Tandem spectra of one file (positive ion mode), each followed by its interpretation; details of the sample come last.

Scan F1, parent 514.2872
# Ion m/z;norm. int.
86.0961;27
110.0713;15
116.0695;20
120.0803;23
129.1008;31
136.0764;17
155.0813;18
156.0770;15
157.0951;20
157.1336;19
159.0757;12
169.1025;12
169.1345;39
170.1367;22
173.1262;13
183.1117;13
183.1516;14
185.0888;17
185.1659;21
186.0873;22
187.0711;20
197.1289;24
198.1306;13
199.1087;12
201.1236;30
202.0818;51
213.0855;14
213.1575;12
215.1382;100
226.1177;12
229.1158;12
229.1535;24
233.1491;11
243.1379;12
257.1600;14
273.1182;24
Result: Small ions: 169.1345 C9H17N2O+, 136.0764 C8H10NO+, 120.0803 C8H10N+, 116.0695 C5H10NO2+, 86.0961 C5H12N+. No formula scored well. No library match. Observed at 3.3 min.

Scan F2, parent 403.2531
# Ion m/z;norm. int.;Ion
84.0818;25;C5H10N+
86.0957;70;C5H12N+
104.0524;21;
110.0720;30;C5H8N3+
113.0725;19;
116.0709;9;C5H10NO2+
120.0809;32;C8H10N+
129.0610;9;
129.1020;39;C6H13N2O+
130.0570;14;
131.0816;20;C5H11N2O2+
132.0811;14;C9H10N+
136.0741;12;
141.0646;38;C6H9N2O2+
141.1019;10;C7H13N2O+
142.0679;13;
143.1169;100;C7H15N2O+
144.1236;10;
157.0710;11;C5H9N4O2+
159.0888;30;
167.1164;12;C9H15N2O+
169.0987;10;
169.1375;9;
171.1133;21;C8H15N2O2+
173.1240;10;
175.1165;9;
186.0905;10;C12H12NO+
187.1451;21;C9H19N2O2+
188.0691;18;C11H10NO2+
197.1051;13;C13H13N2+
209.1077;9;C14H13N2+ loss of C4H22N2O6
215.1389;14;C10H19N2O3+ loss of C8H16N2O3
226.1246;10;
244.1678;10;C16H22NO+ loss of C2H13N3O5
258.1432;13;C11H20N3O4+ loss of C7H15NO2
302.1578;11;C14H24NO6+ loss of C4H11N3
Result: Ion C18H35N4O6+, likely [M+H]+ of C18H34N4O6; structure open. A better scan would help confirm this. Observed at 3.3 min.

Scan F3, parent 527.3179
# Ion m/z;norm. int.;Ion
86.0961;9;C5H12N+
110.0749;5;
120.0808;7;C8H10N+
129.0672;5;
129.1035;7;
136.0748;9;C8H10NO+
141.1024;18;C7H13N2O+
147.0742;6;
155.1165;11;C8H15N2O+
167.0916;6;
169.0955;5;
171.1127;9;C8H15N2O2+
173.0959;7;C12H13O+
173.1286;7;C8H17N2O2+
175.1151;5;
183.1127;8;C9H15N2O2+
183.1510;13;
185.1653;10;C10H21N2O+
187.1062;37;C8H15N2O3+
187.1504;6;
195.0846;5;
197.1276;15;C10H17N2O2+
199.1050;6;
199.1811;7;C11H23N2O+
200.1396;100;C9H18N3O2+
201.0840;6;
201.1430;9;
211.1430;5;C11H19N2O2+
214.1515;10;
215.1372;22;
228.1342;37;C10H18N3O3+
229.1548;11;C11H21N2O3+
242.1481;12;C11H20N3O3+
243.1349;5;
244.1315;9;C15H18NO2+
341.2219;8;C21H29N2O2+ loss of C3H14N4O5
Result: Ion formula probably C24H43N6O7+. Observed at 3.4 min.

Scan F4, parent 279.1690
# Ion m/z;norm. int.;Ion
83.0638;2;
84.0446;7;C4H6NO+ loss of C11H17NO2
84.0799;11;C5H10N+ loss of C10H13NO3
86.0971;3;
91.0538;3;
93.0702;7;C7H9+ loss of C8H14N2O3
102.0547;3;
103.0535;46;C8H7+ loss of C7H16N2O3
104.0572;5;
110.0714;16;
111.0928;3;
112.0867;3;
116.0657;2;
118.0633;3;
120.0591;4;
120.0805;100;C8H10N+ loss of C7H13NO3
121.0839;11;
125.0680;2;
129.1025;5;C6H13N2O+ loss of C9H10O2
130.0658;2;
130.0968;2;
132.0801;3;
136.0714;2;
170.0599;3;
175.1220;3;
187.1071;3;
Result: [M+H]+ of C15H22N2O3; a weak lead is 2-[[(2S)-2-amino-3-phenylpropanoyl]amino]hexanoic acid, CCCCC(NC(=O)C(N)Cc1ccccc1)C(=O)O or something close to it. Class: Carboxylic acids and derivatives. Observed at 3.4 min.

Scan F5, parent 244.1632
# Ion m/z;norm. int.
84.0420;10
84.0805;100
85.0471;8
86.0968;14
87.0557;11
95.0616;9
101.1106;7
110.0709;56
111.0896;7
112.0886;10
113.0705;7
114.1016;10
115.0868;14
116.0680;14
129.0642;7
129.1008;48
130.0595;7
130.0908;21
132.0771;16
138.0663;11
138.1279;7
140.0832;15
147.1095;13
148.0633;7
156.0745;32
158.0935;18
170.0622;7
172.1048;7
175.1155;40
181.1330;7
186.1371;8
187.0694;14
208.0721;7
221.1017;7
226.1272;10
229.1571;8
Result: Small ions: 113.0705 C5H9N2O+, 86.0968 C5H12N+, 84.0805 C5H10N+. No formula scored well. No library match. Observed at 3.4 min.

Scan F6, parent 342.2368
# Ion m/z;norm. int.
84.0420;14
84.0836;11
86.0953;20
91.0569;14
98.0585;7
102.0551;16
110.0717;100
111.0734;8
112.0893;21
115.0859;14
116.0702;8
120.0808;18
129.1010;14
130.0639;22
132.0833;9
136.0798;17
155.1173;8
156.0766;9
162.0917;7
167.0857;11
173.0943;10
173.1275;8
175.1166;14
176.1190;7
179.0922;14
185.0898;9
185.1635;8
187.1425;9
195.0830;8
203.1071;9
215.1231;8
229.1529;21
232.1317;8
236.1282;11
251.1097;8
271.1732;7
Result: Small ions: 120.0808 C8H10N+, 116.0702 C5H10NO2+, 115.0859 C5H11N2O+, 102.0551 C4H8NO2+, 86.0953 C5H12N+. No formula scored well. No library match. Observed at 3.4 min.

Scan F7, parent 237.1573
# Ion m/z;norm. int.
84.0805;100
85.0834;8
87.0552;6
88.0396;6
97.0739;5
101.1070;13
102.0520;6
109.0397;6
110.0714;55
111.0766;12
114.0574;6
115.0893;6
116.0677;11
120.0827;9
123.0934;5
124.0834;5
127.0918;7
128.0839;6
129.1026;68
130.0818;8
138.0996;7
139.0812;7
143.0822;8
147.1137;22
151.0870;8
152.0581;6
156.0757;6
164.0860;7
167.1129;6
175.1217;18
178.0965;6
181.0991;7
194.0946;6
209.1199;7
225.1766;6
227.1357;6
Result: Small ions: 101.1070 C5H13N2+, 88.0396 C3H6NO2+, 87.0552 C3H7N2O+, 84.0805 C5H10N+. Formula candidates: C13H21N2O2+ (57% of fragment height). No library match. Observed at 3.5 min.

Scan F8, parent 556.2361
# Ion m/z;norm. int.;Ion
86.0973;11;C5H12N+
102.0557;8;C4H8NO2+
110.0715;100;C5H8N3+
129.1007;13;
136.0727;16;C6H11NNaO+
141.1003;9;C5H14N2NaO+
147.0750;10;
155.0802;12;C7H11N2O2+
167.0928;34;C7H11N4O+
171.1134;8;
173.1292;13;
183.1503;10;C10H19N2O+
185.0947;7;
195.0876;53;
197.1015;7;
197.1229;10;C5H17N4O4+
199.1016;8;C4H15N4O5+
201.1226;14;C9H17N2O3+
203.0983;7;
215.1375;22;
226.1160;9;
227.1001;14;
227.1732;7;
228.1320;10;
229.1248;9;C7H18N4NaO3+
229.1531;17;
230.1149;8;
231.1034;7;
243.1361;9;
244.1283;9;
247.1169;7;
292.1057;7;
310.1072;8;C18H16NO4+
358.2178;7;
425.1374;11;
556.2307;31;C25H35N5NaO8+ precursor
Result: Ion formula probably C25H35N5NaO8+. Another ion of the same compound would help confirm this. Observed at 3.5 min.

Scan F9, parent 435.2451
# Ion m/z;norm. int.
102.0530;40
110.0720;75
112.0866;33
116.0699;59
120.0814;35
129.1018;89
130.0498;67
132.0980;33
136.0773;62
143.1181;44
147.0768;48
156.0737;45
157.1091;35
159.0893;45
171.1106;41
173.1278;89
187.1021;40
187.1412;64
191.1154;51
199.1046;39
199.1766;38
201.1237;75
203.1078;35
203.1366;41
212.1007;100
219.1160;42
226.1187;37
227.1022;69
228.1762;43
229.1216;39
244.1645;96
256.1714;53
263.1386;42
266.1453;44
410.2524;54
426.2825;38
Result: Small ions: 130.0498 C5H8NO3+, 120.0814 C8H10N+, 116.0699 C5H10NO2+. No formula scored well. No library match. Observed at 3.5 min.

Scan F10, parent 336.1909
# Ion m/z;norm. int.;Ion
83.0630;11;
84.0414;12;
84.0801;17;C5H10N+
86.0972;30;C5H12N+
91.0548;9;C7H7+
95.0563;12;
110.0709;59;C5H8N3+
112.0869;15;C5H10N3+
115.0518;14;
115.0887;9;
116.0742;10;
120.0812;100;C8H10N+
129.1026;44;C6H13N2O+
132.0815;18;C9H10N+
136.0764;15;C8H10NO+
137.0808;18;C5H13O4+ loss of C12H13N3
141.0602;15;
142.0639;11;C10H8N+ loss of C7H18N2O4
155.0805;9;C7H11N2O2+ loss of C10H15NO2
157.0982;13;
158.0883;14;
165.0811;9;
166.0826;23;C4H12N3O4+ loss of C13H14
167.0838;12;C13H11+ loss of C4H15N3O4
170.0569;15;
170.0898;16;
175.1168;10;
183.1127;20;C9H15N2O2+ loss of C8H11NO2
197.1224;9;
207.1077;9;
208.1140;13;
209.1031;10;
235.0980;9;
245.1110;9;
252.1072;9;
253.1215;10;
Result: Ion C17H26N3O4+, likely [M+H]+ of C17H25N3O4; structure open. A better scan would help confirm this. Observed at 3.5 min.
Structure candidates for C17H25N3O4 [M+H]+, most likely first: Phe-Gly-Leu, CC(C)CC(NC(=O)CNC(=O)C(N)Cc1ccccc1)C(=O)O, p=0.08 | Phe-Gly-Ile, CCC(C)C(NC(=O)CNC(=O)C(N)Cc1ccccc1)C(=O)O, p=0.07 | Gly-Phe-Leu, CC(C)CC(NC(=O)C(Cc1ccccc1)NC(=O)CN)C(=O)O, p=0.06 | Phe-Ile-Gly, CCC(C)C(NC(=O)C(N)Cc1ccccc1)C(=O)NCC(=O)O, p=0.03 | something else, p=0.76

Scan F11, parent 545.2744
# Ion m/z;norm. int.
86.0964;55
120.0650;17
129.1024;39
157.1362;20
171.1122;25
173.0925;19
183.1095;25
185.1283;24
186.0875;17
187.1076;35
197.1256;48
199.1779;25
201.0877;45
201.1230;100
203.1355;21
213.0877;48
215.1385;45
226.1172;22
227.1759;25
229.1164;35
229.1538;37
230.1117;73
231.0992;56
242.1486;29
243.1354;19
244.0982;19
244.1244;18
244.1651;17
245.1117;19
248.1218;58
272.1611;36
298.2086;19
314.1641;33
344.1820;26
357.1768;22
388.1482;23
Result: Small ions: 120.0650 C4H10NO3+, 86.0964 C5H12N+. No formula scored well. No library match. Observed at 3.5 min.

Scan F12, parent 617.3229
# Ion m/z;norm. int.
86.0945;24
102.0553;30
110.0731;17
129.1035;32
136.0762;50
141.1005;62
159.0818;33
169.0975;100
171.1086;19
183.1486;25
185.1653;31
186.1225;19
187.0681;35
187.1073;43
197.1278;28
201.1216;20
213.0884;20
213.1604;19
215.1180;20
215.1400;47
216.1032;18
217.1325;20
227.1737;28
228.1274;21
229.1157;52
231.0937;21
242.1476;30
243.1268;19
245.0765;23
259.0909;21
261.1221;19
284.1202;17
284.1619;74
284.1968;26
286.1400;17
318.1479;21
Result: Small ions: 136.0762 C8H10NO+, 102.0553 C4H8NO2+. No formula scored well. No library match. Observed at 3.5 min.

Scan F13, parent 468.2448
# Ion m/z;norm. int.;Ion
84.0460;16;
86.0996;26;
102.0551;20;C4H8NO2+
110.0695;43;
116.0684;14;
120.0810;33;C8H10N+
129.1011;59;C6H13N2O+
136.0750;20;C8H10NO+
143.1188;17;C7H15N2O+
150.0587;15;
156.0766;21;C6H10N3O2+
159.1158;18;C12H15+
169.0991;15;
171.1085;15;
173.1303;14;
183.1113;23;C9H15N2O2+
183.1489;18;C10H19N2O+
185.1252;17;
187.1080;21;C8H15N2O3+
189.1232;40;C8H17N2O3+
201.1194;16;
207.1125;14;C11H15N2O2+
215.1426;15;C15H19O+
225.0984;16;
226.1183;15;C10H16N3O3+
227.1028;30;C10H15N2O4+
229.1180;14;C10H17N2O4+
229.1539;75;C11H21N2O3+
244.1266;24;C10H18N3O4+
244.1658;100;C11H22N3O3+
269.1619;15;
355.1590;54;
356.1607;17;
357.1742;18;
393.2130;47;C24H29N2O3+ loss of C2H5NO2
454.2283;15;C25H32N3O5+ loss of CH2
Result: Ion formula probably C26H34N3O5+. A better scan would help confirm this. Observed at 3.5 min.

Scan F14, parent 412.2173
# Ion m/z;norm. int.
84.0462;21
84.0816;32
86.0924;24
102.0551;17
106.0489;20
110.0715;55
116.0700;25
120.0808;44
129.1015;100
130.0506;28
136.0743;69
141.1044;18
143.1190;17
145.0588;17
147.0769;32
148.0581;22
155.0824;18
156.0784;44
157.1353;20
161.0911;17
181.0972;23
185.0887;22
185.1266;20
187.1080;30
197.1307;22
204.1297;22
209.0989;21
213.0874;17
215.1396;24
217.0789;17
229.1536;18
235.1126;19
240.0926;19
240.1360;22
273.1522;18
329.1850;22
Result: Small ions: 120.0808 C8H10N+, 116.0700 C5H10NO2+, 106.0489 C3H8NO3+, 102.0551 C4H8NO2+, 84.0816 C5H10N+. No formula scored well. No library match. Observed at 3.6 min.

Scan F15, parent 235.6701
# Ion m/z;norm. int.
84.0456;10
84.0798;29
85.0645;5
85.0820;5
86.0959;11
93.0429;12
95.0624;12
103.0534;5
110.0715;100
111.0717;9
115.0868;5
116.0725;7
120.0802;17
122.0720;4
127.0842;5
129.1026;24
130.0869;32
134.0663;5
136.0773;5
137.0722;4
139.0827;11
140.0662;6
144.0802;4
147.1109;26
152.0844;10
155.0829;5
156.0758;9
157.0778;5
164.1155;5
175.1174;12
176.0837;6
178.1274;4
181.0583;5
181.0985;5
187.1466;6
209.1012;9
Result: No formula scored well. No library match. Observed at 3.6 min.

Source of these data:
Source: Mus musculus
Instrument: maXis
Study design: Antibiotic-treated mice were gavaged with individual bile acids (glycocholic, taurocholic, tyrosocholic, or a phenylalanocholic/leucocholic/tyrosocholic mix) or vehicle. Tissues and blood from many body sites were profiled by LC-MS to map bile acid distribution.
Health: healthy
Extract: methanol-water (7:3)
Material: duodenum
Method: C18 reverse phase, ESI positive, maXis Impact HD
Treatment: vehicle gavage
Background: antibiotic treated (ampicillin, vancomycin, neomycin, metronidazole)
Project: Antibiotic Mice All Tissue
Keywords: Antibiotics, Bile Acids, Mice tissue
